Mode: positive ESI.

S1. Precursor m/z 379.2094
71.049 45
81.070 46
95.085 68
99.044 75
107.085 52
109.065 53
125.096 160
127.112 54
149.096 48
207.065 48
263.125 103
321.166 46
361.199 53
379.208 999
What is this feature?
Ion formula probably C19H32NaO6+. This ion alone may not settle the call. RT 257 s.
Annotated peaks: 379.208 = C19H32NaO6+ (precursor); 361.199 = C19H30NaO5+ loss of H2O; 321.166 = C16H26NaO5+ loss of C3H6O; 263.125 = C13H20NaO4+; 207.065 = C11H11O4+; 149.096 = C10H13O+; 127.112 = C8H15O+; 109.065 = C7H9O+; 107.085 = C8H11+; 99.044 = C5H7O2+; 95.085 = C7H11+; 81.070 = C6H9+; 71.049 = C4H7O+

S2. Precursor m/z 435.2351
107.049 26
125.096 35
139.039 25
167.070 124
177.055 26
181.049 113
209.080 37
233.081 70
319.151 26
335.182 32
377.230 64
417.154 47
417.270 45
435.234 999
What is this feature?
Ion formula probably C22H36NaO7+. RT 254 s.
Annotated peaks: 435.234 = C22H36NaO7+ (precursor); 377.230 = C20H34NaO5+ loss of C2H2O2; 335.182 = C17H28NaO5+; 319.151 = C16H24NaO5+; 233.081 = C13H13O4+; 209.080 = C11H13O4+; 181.049 = C9H9O4+; 177.055 = C10H9O3+; 167.070 = C9H11O3+; 139.039 = C7H7O3+; 107.049 = C7H7O+

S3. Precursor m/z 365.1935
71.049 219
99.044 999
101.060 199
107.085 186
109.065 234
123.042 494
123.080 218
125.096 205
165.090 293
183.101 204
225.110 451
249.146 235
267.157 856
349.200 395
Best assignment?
C18H30NaO6+; most likely C18H30O6 as [M+Na]+. No structure assigned. This scan alone may not settle the call. RT 250 s.
Annotated peaks: 267.157 = C13H24NaO4+ loss of C5H6O2; 249.146 = C13H22NaO3+; 225.110 = C10H18NaO4+; 183.101 = C10H15O3+; 165.090 = C10H13O2+; 123.080 = C8H11O+; 123.042 = C5H8NaO2+; 109.065 = C7H9O+; 107.085 = C8H11+; 101.060 = C5H9O2+; 99.044 = C5H7O2+; 71.049 = C4H7O+

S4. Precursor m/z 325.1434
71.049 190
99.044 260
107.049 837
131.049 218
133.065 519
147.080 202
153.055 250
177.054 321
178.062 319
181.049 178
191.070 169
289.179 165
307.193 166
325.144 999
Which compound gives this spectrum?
The ion is C20H21O4+. This scan alone may not settle the call. RT 244 s.
Annotated peaks: 325.144 = C20H21O4+ (precursor); 191.070 = C11H11O3+; 181.049 = C9H9O4+; 178.062 = C10H10O3+•; 177.054 = C10H9O3+; 153.055 = C8H9O3+; 147.080 = C10H11O+; 133.065 = C9H9O+; 131.049 = C9H7O+; 107.049 = C7H7O+; 99.044 = C5H7O2+; 71.049 = C4H7O+

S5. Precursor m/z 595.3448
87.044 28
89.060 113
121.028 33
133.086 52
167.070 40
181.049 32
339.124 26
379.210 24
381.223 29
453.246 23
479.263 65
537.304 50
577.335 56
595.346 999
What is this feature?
Neutral losses: H2O to 577.335. Ranked ion formulas (unconfirmed): C30H52NaO10+, score 0.81. Top candidate: [M+Na]+ of C30H52O10. Under C30H52NaO10+: main product ions: 577.335 C30H50NaO9+, 537.304 C27H46NaO9+, 479.263 C24H40NaO8+, 453.246 C22H38NaO8+, 379.210 C19H32NaO6+, 181.049 C9H9O4+, 167.070 C9H11O3+, 133.086 C6H13O3+, 121.028 C7H5O2+, 89.060 C4H9O2+, 87.044 C4H7O2+. RT 253 s.

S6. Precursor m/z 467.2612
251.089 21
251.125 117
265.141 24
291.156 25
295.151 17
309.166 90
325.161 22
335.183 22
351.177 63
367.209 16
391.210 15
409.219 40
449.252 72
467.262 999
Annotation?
C23H40NaO8+; most likely C23H40O8 as [M+Na]+. No structure assigned. This scan alone may not settle the call. RT 241 s.
Annotated peaks: 467.262 = C23H40NaO8+ (precursor); 409.219 = C20H34NaO7+ loss of C3H6O; 391.210 = C20H32NaO6+ loss of C3H8O2; 367.209 = C18H32NaO6+; 351.177 = C17H28NaO6+; 335.183 = C17H28NaO5+; 309.166 = C15H26NaO5+; 295.151 = C14H24NaO5+; 291.156 = C15H24NaO4+; 265.141 = C13H22NaO4+; 251.125 = C12H20NaO4+; 251.089 = C11H16NaO5+

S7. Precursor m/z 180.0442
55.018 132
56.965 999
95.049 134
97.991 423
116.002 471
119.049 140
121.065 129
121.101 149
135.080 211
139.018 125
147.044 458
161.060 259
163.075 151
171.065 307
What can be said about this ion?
Fragments with one fitting formula: 55.018 C3H3O+. RT 249 s.

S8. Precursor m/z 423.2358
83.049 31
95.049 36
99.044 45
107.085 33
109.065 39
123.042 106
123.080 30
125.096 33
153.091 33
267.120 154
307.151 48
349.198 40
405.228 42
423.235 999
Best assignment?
Ion formula probably C21H36NaO7+. This scan alone may not settle the call. RT 252 s.
Annotated peaks: 423.235 = C21H36NaO7+ (precursor); 349.198 = C18H30NaO5+ loss of C3H6O2; 307.151 = C15H24NaO5+; 267.120 = C12H20NaO5+; 153.091 = C9H13O2+; 123.080 = C8H11O+; 123.042 = C5H8NaO2+; 109.065 = C7H9O+; 107.085 = C8H11+; 99.044 = C5H7O2+; 95.049 = C6H7O+; 83.049 = C5H7O+

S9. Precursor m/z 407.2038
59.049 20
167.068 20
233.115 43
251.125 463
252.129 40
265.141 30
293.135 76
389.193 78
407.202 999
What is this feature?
Ion formula probably C20H32NaO7+. This scan alone may not settle the call. RT 244 s.
Annotated peaks: 407.202 = C20H32NaO7+ (precursor); 389.193 = C20H30NaO6+ loss of H2O; 293.135 = C14H22NaO5+; 265.141 = C13H22NaO4+; 251.125 = C12H20NaO4+; 233.115 = C12H18NaO3+; 167.068 = C7H12NaO3+; 59.049 = C3H7O+

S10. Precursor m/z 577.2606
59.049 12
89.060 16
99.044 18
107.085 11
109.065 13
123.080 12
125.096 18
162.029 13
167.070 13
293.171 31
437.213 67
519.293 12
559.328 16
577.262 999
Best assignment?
Fragments with one fitting formula: 123.080 C8H11O+, 109.065 C7H9O+, 107.085 C8H11+, 99.044 C5H7O2+, 89.060 C4H9O2+, 59.049 C3H7O+. Ranked ion formulas (unconfirmed): C28H42NaO11+, score 0.18. RT 256 s.

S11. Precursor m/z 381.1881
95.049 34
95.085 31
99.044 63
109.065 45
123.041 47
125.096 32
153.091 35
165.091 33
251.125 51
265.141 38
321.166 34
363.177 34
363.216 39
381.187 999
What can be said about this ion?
Ion formula probably C18H30NaO7+. RT 253 s.
Annotated peaks: 381.187 = C18H30NaO7+ (precursor); 363.177 = C18H28NaO6+ loss of H2O; 265.141 = C13H22NaO4+; 251.125 = C12H20NaO4+; 165.091 = C10H13O2+; 153.091 = C9H13O2+; 123.041 = C5H8NaO2+; 109.065 = C7H9O+; 99.044 = C5H7O2+; 95.085 = C7H11+; 95.049 = C6H7O+

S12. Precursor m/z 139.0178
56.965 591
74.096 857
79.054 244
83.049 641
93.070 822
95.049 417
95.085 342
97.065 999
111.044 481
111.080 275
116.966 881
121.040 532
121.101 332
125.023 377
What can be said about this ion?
Unknown. RT 241 s.

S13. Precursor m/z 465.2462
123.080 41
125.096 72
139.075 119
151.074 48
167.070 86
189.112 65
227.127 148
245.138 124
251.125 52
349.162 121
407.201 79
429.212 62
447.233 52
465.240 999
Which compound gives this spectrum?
Fragments with one fitting formula: 123.080 C8H11O+. RT 255 s.

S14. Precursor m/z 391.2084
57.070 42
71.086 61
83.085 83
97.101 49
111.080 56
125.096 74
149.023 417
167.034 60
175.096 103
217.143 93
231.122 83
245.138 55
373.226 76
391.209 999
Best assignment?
C20H32NaO6+; most likely C20H32O6 as [M+Na]+. No structure assigned. This scan alone may not settle the call. RT 260 s.
Annotated peaks: 391.209 = C20H32NaO6+ (precursor); 245.138 = C12H21O5+; 231.122 = C11H19O5+; 217.143 = C11H21O4+; 175.096 = C8H15O4+; 167.034 = C8H7O4+; 149.023 = C8H5O3+; 111.080 = C7H11O+; 97.101 = C7H13+; 83.085 = C6H11+; 71.086 = C5H11+; 57.070 = C4H9+

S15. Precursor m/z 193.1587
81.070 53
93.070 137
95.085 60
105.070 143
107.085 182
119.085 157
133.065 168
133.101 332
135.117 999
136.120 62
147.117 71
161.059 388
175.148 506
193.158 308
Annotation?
C13H21O+; most likely C13H20O as [M+H]+. No structure assigned. RT 257 s.
Annotated peaks: 193.158 = C13H21O+ (precursor); 175.148 = C13H19+ loss of H2O; 147.117 = C11H15+ loss of C2H6O; 135.117 = C10H15+ loss of C3H6O; 133.101 = C10H13+ loss of C3H8O; 119.085 = C9H11+ loss of C4H10O; 107.085 = C8H11+ loss of C5H10O; 105.070 = C8H9+ loss of C5H12O; 95.085 = C7H11+ loss of C6H10O; 93.070 = C7H9+; 81.070 = C6H9+

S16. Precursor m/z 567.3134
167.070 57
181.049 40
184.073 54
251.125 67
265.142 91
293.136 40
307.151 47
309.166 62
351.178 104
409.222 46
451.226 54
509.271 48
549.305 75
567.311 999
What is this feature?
Unassigned. RT 254 s.

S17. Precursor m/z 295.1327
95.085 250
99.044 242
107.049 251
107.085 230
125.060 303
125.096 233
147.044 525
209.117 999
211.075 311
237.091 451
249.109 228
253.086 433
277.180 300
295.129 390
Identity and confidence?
The ion is C19H19O3+. RT 247 s.
Annotated peaks: 253.086 = C16H13O3+ loss of C3H6; 237.091 = C16H13O2+ loss of C3H6O; 211.075 = C14H11O2+ loss of C5H8O; 147.044 = C9H7O2+; 125.060 = C7H9O2+; 107.085 = C8H11+; 107.049 = C7H7O+; 99.044 = C5H7O2+; 95.085 = C7H11+

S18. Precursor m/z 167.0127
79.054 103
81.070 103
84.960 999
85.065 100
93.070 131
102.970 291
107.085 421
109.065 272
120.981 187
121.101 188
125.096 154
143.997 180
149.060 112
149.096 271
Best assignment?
Reads as inorganic or metal-containing ion. This scan alone may not settle the call. RT 256 s.

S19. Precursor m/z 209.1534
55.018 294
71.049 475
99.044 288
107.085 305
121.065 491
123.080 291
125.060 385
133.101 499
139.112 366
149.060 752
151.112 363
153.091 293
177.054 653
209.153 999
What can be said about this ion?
C13H21O2+; most likely C13H20O2 as [M+H]+. No structure assigned. RT 243 s.
Annotated peaks: 209.153 = C13H21O2+ (precursor); 153.091 = C9H13O2+ loss of C4H8; 151.112 = C10H15O+ loss of C3H6O; 139.112 = C9H15O+ loss of C4H6O; 133.101 = C10H13+ loss of C3H8O2; 125.060 = C7H9O2+ loss of C6H12; 123.080 = C8H11O+ loss of C5H10O; 121.065 = C8H9O+ loss of C5H12O; 107.085 = C8H11+; 99.044 = C5H7O2+; 71.049 = C4H7O+; 55.018 = C3H3O+

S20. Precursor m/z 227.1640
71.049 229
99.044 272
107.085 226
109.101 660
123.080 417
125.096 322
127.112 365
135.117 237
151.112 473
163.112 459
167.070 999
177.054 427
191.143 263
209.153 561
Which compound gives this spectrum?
C13H23O3+; most likely C13H22O3 as [M+H]+. No structure assigned. RT 251 s.
Annotated peaks: 209.153 = C13H21O2+ loss of H2O; 191.143 = C13H19O+ loss of 2 H2O; 163.112 = C11H15O+ loss of C2H8O2; 151.112 = C10H15O+ loss of C3H8O2; 135.117 = C10H15+ loss of C3H8O3; 127.112 = C8H15O+; 123.080 = C8H11O+; 109.101 = C8H13+; 107.085 = C8H11+; 99.044 = C5H7O2+; 71.049 = C4H7O+

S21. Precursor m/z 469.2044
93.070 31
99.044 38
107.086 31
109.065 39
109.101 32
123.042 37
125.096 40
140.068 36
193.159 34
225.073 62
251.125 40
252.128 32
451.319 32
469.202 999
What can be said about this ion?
C21H34NaO10+; most likely C21H34O10 as [M+Na]+. No structure assigned. RT 257 s.
Annotated peaks: 469.202 = C21H34NaO10+ (precursor); 251.125 = C12H20NaO4+; 225.073 = C9H14NaO5+; 193.159 = C13H21O+; 123.042 = C5H8NaO2+; 109.101 = C8H13+; 109.065 = C7H9O+; 107.086 = C8H11+; 99.044 = C5H7O2+; 93.070 = C7H9+

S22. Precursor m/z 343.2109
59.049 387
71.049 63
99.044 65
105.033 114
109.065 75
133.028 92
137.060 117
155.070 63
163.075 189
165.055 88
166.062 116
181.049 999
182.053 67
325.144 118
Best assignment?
Reads as metal adduct ion. RT 245 s.

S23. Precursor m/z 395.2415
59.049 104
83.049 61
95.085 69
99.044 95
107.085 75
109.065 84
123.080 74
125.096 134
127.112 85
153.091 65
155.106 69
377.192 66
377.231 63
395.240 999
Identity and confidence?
Neutral losses: H2O to 377.231. Ranked ion formulas (unconfirmed): C22H35O6+, score 0.80. Under C22H35O6+: peaks explained: 377.231 C22H33O5+, 155.106 C9H15O2+, 153.091 C9H13O2+, 127.112 C8H15O+, 123.080 C8H11O+, 109.065 C7H9O+, 107.085 C8H11+, 99.044 C5H7O2+, 95.085 C7H11+, 83.049 C5H7O+, 59.049 C3H7O+. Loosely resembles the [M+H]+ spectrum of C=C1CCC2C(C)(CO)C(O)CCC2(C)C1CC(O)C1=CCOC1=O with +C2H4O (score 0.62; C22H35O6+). RT 257 s.

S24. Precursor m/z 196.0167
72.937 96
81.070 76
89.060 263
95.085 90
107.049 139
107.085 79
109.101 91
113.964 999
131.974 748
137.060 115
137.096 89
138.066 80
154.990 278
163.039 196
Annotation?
Probably not a sample metabolite as such: iron adduct ion, FeC6H10N3O+. RT 248 s.

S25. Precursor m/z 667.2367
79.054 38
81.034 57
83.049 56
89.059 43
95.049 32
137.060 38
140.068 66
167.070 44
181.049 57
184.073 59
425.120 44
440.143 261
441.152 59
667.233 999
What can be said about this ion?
[M+Na]+ of C33H40O13; a weak lead is COc1cc(C(O)C(CO)Oc2c(OC)cc(C3OCC4C(c5cc(OC)c(O)c(OC)c5)OCC34)cc2OC)cc(OC)c1O or something close to it. This scan alone may not settle the call. RT 255 s.
Candidates for C33H40O13 [M+Na]+, with the chance of each: 0.26 COc1cc(C(O)C(CO)Oc2c(OC)cc(C3OCC4C(c5cc(OC)c(O)c(OC)c5)OCC34)cc2OC)cc(OC)c1O; 0.17 COc1cc(C2OCC3C(c4cc(OC)c(OC(CO)C(O)c5ccc(OC)c(O)c5OC)c(OC)c4)OCC23)cc(OC)c1O; 0.57 other
Annotated peaks: 667.233 = C33H40NaO13+ (precursor); 441.152 = C22H26NaO8+; 440.143 = C22H25NaO8+•; 425.120 = C21H22NaO8+; 184.073 = C9H12O4+•; 181.049 = C9H9O4+; 167.070 = C9H11O3+; 137.060 = C8H9O2+; 95.049 = C6H7O+; 89.059 = C4H9O2+; 83.049 = C5H7O+; 81.034 = C5H5O+; 79.054 = C6H7+

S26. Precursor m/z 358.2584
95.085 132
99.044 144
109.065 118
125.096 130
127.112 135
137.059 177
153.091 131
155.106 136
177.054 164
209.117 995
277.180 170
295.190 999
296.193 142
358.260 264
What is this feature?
C19H36NO5+; most likely C19H32O5 as [M+NH4]+. No structure assigned. This scan alone may not settle the call. RT 255 s.
Annotated peaks: 358.260 = C19H36NO5+ (precursor); 295.190 = C17H27O4+ loss of C2H9NO; 277.180 = C17H25O3+ loss of C2H11NO2; 177.054 = C10H9O3+; 155.106 = C9H15O2+; 153.091 = C9H13O2+; 137.059 = C8H9O2+; 127.112 = C8H15O+; 109.065 = C7H9O+; 99.044 = C5H7O2+; 95.085 = C7H11+

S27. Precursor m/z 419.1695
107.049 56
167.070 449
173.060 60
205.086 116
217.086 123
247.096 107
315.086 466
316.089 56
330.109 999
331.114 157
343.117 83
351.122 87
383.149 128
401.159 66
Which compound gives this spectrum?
Likely syringaresinol, COc1cc(C2OCC3C(c4cc(OC)c(O)c(OC)c4)OCC23)cc(OC)c1O or a close isomer (C22H26O8, [M+H]+). RT 243 s.
Candidates for C22H26O8 [M+H]+, with the chance of each: 0.34 syringaresinol, COc1cc(C2OCC3C(c4cc(OC)c(O)c(OC)c4)OCC23)cc(OC)c1O; 0.66 other
Annotated peaks: 401.159 = C22H25O7+ loss of H2O; 383.149 = C22H23O6+ loss of 2 H2O; 351.122 = C21H19O5+ loss of CH8O3; 343.117 = C19H19O6+ loss of C3H8O2; 330.109 = C18H18O6+•; 315.086 = C17H15O6+; 247.096 = C14H15O4+; 217.086 = C13H13O3+; 205.086 = C12H13O3+; 173.060 = C11H9O2+; 167.070 = C9H11O3+; 107.049 = C7H7O+

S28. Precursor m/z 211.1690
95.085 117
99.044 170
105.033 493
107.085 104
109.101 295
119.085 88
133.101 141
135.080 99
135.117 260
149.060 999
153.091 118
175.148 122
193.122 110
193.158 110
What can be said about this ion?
C13H23O2+; most likely C13H22O2 as [M+H]+. No structure assigned. RT 243 s.

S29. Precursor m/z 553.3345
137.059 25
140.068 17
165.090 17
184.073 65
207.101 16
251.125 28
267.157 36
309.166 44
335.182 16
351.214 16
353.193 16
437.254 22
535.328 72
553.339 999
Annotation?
No confident match or formula. RT 246 s.

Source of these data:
Source given for the study: built environment
MS platform: Q Exactive
Study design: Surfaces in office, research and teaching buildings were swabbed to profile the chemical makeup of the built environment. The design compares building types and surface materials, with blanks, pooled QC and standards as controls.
Method: C18 positive ESI Q Exactive Plus
Extract: 50% ethanol
Data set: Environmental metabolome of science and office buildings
